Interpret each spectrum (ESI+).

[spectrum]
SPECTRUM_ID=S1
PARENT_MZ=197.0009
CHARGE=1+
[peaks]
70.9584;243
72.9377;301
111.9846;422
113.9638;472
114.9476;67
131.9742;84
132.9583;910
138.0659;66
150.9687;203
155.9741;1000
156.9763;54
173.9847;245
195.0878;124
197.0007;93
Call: Reads as inorganic or metal-containing ion. (p = 0.80). It comes off at 26 s.

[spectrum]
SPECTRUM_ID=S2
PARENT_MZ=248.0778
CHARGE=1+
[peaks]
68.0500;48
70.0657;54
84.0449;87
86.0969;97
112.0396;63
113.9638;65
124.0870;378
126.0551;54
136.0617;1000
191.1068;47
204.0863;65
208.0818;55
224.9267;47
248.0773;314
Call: Candidate ion formulas, none certain: C10H10N5O3+, score 0.65. If right, neutral C10H9N5O3, [M+H]+. If C10H10N5O3+: main product ions: 136.0617 C5H6N5+, 126.0551 C6H8NO2+, 112.0396 C5H6NO2+, 84.0449 C4H6NO+, 68.0500 C4H6N+. It comes off at 23 s.

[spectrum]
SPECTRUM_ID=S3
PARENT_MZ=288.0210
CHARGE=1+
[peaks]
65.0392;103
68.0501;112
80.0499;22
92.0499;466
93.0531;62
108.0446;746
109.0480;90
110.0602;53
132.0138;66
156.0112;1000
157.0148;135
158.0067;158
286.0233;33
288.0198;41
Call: Tentatively Cc1onc(NS(=O)(=O)c2ccc(N)cc2)c1Cl (C10H10ClN3O3S, [M+H]+). (p = 0.67). It comes off at 23 s.
Peaks: 65.0392 C5H5+; 68.0501 C4H6N+; 92.0499 C6H6N+; 108.0446 C6H6NO+; 110.0602 C6H8NO+; 156.0112 C6H6NO2S+; 288.0198 precursor
Candidates for C10H10ClN3O3S [M+H]+, with the chance of each: Cc1onc(NS(=O)(=O)c2ccc(N)cc2)c1Cl, p=0.67; not listed, p=0.33

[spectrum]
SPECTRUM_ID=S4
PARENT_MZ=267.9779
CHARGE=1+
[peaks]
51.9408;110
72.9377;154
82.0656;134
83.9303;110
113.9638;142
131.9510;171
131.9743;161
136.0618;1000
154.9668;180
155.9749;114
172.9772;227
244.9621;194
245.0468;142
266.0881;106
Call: No confident match or formula. It comes off at 24 s.

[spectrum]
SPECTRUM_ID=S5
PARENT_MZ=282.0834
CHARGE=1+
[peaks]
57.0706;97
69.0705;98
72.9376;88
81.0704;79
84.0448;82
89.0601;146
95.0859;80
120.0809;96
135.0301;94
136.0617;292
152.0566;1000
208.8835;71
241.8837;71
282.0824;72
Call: Candidate ion formulas, none certain: C10H12N5O5+, score 0.36. Fragments with one fitting formula: 136.0617 C5H6N5+, 135.0301 C5H3N4O+, 120.0809 C8H10N+, 95.0859 C7H11+, 89.0601 C4H9O2+, 84.0448 C4H6NO+, 81.0704 C6H9+, 69.0705 C5H9+, 57.0706 C4H9+. It comes off at 24 s.

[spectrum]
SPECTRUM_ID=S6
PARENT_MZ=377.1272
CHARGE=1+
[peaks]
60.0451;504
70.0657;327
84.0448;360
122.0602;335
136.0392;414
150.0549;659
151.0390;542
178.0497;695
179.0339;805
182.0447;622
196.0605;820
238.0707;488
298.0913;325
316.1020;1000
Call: Fragments with one fitting formula: 122.0602 C7H8NO+, 84.0448 C4H6NO+, 70.0657 C4H8N+, 60.0451 C2H6NO+. It comes off at 27 s.

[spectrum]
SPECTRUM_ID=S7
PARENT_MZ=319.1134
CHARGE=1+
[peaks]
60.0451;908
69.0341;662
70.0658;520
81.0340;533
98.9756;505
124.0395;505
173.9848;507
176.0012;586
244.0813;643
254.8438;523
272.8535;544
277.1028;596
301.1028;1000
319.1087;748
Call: Candidate ion formulas, none certain: C12H19N2O8+, score 0.86. If right, neutral C12H18N2O8, [M+H]+. If C12H19N2O8+: main product ions: 301.1028 C12H17N2O7+, 277.1028 C10H17N2O7+, 244.0813 C10H14NO6+, 124.0395 C6H6NO2+, 81.0340 C5H5O+, 70.0658 C4H8N+, 69.0341 C4H5O+, 60.0451 C2H6NO+. Losses from the precursor: H2O to 301.1028, C2H2O to 277.1028, C2H5NO2 to 244.0813. It comes off at 27 s.

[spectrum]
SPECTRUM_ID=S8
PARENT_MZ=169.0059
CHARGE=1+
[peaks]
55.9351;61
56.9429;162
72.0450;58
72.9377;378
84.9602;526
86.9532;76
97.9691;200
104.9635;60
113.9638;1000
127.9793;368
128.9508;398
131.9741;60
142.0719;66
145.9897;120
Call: Reads as inorganic or metal-containing ion. (p = 0.80). It comes off at 26 s.

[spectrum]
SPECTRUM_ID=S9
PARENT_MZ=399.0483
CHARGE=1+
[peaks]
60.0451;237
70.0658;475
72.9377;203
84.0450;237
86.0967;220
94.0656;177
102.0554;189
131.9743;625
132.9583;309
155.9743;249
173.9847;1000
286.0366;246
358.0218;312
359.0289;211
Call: Fragments with one fitting formula: 102.0554 C4H8NO2+, 94.0656 C6H8N+, 86.0967 C5H12N+, 84.0450 C4H6NO+, 70.0658 C4H8N+. It comes off at 24 s.

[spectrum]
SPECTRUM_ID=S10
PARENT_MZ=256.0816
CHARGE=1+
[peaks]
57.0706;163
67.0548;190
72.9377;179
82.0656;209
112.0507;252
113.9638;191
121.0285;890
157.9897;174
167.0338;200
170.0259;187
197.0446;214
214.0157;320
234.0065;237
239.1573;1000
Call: The ion is C11H14NO6+. This ion alone may not settle the call. (p = 0.98). It comes off at 24 s.
Peaks: 57.0706 C4H9+; 67.0548 C5H7+; 82.0656 C5H8N+; 121.0285 C7H5O2+; 167.0338 C8H7O4+; 197.0446 C9H9O5+

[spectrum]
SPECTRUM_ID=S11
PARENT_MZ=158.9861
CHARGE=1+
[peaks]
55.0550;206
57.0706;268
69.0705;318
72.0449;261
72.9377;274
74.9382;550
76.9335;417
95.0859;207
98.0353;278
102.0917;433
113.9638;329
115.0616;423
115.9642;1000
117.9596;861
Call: Reads as inorganic or metal-containing ion. This scan alone may not settle the call. (p = 0.78). It comes off at 27 s.

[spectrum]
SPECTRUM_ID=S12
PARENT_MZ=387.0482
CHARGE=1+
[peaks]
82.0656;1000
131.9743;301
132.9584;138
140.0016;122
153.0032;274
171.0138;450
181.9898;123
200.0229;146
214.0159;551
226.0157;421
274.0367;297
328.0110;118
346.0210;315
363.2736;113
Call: Fragments with one fitting formula: 82.0656 C5H8N+. It comes off at 28 s.

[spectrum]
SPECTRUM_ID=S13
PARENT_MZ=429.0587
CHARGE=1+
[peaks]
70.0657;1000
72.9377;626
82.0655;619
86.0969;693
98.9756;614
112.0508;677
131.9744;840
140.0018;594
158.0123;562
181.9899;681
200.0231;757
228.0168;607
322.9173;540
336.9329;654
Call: Fragments with one fitting formula: 112.0508 C4H6N3O+, 86.0969 C5H12N+, 82.0655 C5H8N+, 70.0657 C4H8N+. It comes off at 27 s.

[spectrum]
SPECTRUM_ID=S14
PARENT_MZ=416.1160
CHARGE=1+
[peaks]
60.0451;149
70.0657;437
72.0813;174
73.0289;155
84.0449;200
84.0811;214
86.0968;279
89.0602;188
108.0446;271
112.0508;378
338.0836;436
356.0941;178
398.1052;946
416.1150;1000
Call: Best ion formula, uncertain: C15H23NNaO11+. (p = 0.58). It comes off at 24 s.
Peaks: 60.0451 C2H6NO+; 70.0657 C4H8N+; 72.0813 C4H10N+; 73.0289 C3H5O2+; 84.0449 C4H6NO+; 84.0811 C5H10N+; 86.0968 C5H12N+; 89.0602 C4H9O2+; 108.0446 C6H6NO+; 398.1052 C15H21NNaO10+; 416.1150 precursor
Candidates for C15H23NO11 [M+Na]+, with the chance of each: CC(=O)NC1C(O)CC(O)(C(=O)O)OC1C(O)C(COC(C)=O)OC(C)=O, p=0.21; not listed, p=0.79

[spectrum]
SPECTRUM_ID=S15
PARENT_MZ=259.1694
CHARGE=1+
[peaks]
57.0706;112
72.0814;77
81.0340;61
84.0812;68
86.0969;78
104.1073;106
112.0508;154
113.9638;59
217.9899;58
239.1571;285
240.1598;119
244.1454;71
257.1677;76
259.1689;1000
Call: Fragments with one fitting formula: 86.0969 C5H12N+, 84.0812 C5H10N+, 81.0340 C5H5O+, 72.0814 C4H10N+, 57.0706 C4H9+. It comes off at 23 s.

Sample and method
MS platform: Q Exactive
Method: C8 column, positive mode, Q Exactive
Run type: blank
Project: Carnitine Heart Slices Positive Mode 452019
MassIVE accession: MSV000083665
